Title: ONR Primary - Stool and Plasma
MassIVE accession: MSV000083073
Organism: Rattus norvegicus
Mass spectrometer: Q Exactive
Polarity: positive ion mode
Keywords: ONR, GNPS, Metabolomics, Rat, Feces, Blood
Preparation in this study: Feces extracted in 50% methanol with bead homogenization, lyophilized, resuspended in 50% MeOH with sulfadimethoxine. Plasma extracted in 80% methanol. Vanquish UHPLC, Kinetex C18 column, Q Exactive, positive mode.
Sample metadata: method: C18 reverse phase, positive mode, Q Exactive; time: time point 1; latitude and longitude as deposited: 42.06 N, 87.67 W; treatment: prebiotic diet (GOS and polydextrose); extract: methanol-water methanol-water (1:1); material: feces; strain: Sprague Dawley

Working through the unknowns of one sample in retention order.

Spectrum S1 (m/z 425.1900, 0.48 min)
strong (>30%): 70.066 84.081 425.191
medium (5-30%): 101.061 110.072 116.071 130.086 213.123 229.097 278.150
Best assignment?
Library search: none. Ranked ion formulas (unconfirmed): C19H26N6NaO4+ (96% of fragment height). Low-mass fragments fit 130.086 C6H12NO2+, 116.071 C5H10NO2+, 110.072 C5H8N3+, 101.061 C5H9O2+, 84.081 C5H10N+, 70.066 C4H8N+. Often a marker: 110.072 (histidine immonium), 84.081 (lysine or pipecolate immonium), 70.066 (proline immonium); isomers are possible.

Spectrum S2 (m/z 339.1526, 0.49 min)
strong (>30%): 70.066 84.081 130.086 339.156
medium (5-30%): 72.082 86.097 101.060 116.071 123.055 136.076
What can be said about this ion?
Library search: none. No formula scored well. Low-mass fragments fit 136.076 C8H10NO+, 130.086 C6H12NO2+, 123.055 C6H7N2O+, 116.071 C5H10NO2+, 101.060 C5H9O2+, 86.097 C5H12N+, 84.081 C5H10N+, 70.066 C4H8N+. Often a marker: 86.097 (leucine or isoleucine immonium), 84.081 (lysine or pipecolate immonium), 70.066 (proline immonium); isomers are possible.

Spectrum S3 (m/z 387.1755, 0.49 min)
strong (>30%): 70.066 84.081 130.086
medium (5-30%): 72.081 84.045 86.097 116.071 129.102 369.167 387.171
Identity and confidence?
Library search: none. No formula scored well. Low-mass fragments fit 130.086 C6H12NO2+, 129.102 C6H13N2O+, 116.071 C5H10NO2+, 86.097 C5H12N+, 84.081 C5H10N+, 84.045 C4H6NO+, 72.081 C4H10N+, 70.066 C4H8N+. Often a marker: 86.097 (leucine or isoleucine immonium), 84.081 (lysine or pipecolate immonium), 70.066 (proline immonium); isomers are possible.
